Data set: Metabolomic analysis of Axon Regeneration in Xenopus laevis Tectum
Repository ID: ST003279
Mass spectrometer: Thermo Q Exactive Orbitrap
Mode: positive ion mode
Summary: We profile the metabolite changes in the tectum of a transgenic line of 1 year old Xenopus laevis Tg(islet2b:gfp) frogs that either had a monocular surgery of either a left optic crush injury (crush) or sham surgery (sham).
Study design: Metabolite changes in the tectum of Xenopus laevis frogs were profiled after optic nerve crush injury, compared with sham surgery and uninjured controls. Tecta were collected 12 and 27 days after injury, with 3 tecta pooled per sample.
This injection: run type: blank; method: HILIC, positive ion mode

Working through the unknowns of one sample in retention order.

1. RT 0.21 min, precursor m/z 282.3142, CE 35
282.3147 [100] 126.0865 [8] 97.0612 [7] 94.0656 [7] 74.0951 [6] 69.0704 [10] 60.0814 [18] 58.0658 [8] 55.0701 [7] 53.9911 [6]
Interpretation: Best ion formula, uncertain: C19H40N+.

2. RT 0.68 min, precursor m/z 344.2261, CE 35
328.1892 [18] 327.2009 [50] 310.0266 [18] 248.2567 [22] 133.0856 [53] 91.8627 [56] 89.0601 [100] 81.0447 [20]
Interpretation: Tentatively heptaethylene glycol, OCCOCCOCCOCCOCCOCCOCCO (C14H30O8, [M+NH4]+). Estimated probability 0.64.
Assigned peaks: 89.0601: C4H9O2+ | 133.0856: C6H13O3+ | 327.2009: C14H31O8+
Possible structures for C14H30O8 [M+NH4]+ (probability): heptaethylene glycol, OCCOCCOCCOCCOCCOCCOCCO, p=0.64 | not listed, p=0.36

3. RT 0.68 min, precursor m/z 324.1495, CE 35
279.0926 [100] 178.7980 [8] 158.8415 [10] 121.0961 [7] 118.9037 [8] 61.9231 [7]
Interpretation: Best ion formula, uncertain: C19H19FN3O+. Estimated probability 0.58.
Assigned peaks: 279.0926: C17H12FN2O+

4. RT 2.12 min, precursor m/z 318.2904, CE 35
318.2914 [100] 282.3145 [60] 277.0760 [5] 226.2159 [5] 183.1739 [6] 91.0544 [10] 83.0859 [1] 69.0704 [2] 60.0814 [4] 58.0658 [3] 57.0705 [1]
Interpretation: Mass differences fit HCl to 282.3145. Tentative formulas, best first: C19H41ClN+ (score 0.11, explains 38%).

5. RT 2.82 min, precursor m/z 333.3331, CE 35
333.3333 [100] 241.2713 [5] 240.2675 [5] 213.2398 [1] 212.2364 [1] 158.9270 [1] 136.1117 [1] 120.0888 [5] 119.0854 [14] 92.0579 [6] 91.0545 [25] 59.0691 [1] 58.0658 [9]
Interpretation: Not annotated.

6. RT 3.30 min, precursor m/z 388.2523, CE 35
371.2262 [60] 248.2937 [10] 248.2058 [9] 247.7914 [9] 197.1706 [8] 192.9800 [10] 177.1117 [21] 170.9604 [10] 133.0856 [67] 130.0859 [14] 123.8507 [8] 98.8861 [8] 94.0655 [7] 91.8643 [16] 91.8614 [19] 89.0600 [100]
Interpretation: [M+NH4]+ of C16H34O9; probably Octaethylene glycol, OCCOCCOCCOCCOCCOCCOCCOCCO or a near isomer. Class: Organooxygen compounds. Estimated probability 0.89.
Assigned peaks: 89.0600: C4H9O2+ | 133.0856: C6H13O3+ | 177.1117: C8H17O4+ | 371.2262: C16H35O9+
Possible structures for C16H34O9 [M+NH4]+ (probability): Octaethylene glycol, OCCOCCOCCOCCOCCOCCOCCOCCO, p=0.44 | not listed, p=0.56

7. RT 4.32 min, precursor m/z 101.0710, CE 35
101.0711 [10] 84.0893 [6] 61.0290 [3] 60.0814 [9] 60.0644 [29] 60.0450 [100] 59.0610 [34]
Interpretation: Best ion formula, uncertain: C4H9N2O+. Estimated probability 0.52.
Assigned peaks: 59.0610: C2H7N2+ | 60.0450: C2H6NO+ | 101.0711: C4H9N2O+ precursor

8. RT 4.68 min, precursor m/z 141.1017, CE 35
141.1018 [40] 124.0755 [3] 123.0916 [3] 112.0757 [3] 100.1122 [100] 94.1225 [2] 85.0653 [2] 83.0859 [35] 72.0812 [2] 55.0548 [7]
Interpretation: Best ion formula, uncertain: C7H13N2O+.

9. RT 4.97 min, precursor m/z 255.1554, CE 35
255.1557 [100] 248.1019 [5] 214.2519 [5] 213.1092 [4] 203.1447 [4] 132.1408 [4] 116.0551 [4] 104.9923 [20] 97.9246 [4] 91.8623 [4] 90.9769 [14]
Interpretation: Best ion formula, uncertain: C12H24NaO4+. Another ion of the same compound would help confirm this.

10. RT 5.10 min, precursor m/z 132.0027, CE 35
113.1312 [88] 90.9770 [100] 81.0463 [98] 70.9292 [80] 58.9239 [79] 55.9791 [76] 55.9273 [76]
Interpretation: Likely inorganic or metal-containing ion. Estimated probability 0.65.

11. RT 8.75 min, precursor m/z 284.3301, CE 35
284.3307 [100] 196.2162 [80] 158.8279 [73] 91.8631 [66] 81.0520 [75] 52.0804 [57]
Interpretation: Ion formula C19H42N+; adduct and structure open. This scan alone may not settle the call. Much of the strong signal is not assigned to this ion.

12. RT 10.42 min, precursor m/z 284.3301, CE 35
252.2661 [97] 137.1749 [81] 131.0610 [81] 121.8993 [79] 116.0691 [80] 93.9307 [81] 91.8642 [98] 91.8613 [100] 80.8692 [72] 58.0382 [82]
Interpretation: Best ion formula, uncertain: C19H42N+. Much of the strong signal is not assigned to this ion.

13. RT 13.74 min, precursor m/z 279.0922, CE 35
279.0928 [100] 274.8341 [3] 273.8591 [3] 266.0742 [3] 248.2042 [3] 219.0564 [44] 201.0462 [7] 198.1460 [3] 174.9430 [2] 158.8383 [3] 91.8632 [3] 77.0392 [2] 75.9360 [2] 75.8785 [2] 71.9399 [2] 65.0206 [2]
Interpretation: Best ion formula, uncertain: C18H16OP+.

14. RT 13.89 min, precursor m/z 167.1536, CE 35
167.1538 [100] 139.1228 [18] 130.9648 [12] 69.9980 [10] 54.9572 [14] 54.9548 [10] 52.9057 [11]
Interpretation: Best ion formula, uncertain: C10H19N2+. This scan alone may not settle the call.

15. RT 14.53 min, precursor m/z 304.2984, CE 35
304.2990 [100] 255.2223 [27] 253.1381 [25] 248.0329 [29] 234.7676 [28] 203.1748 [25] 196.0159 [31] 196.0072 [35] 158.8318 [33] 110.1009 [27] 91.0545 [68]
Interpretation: Ion formula C21H38N+; adduct and structure open. This scan alone may not settle the call. Much of the strong signal is not assigned to this ion.
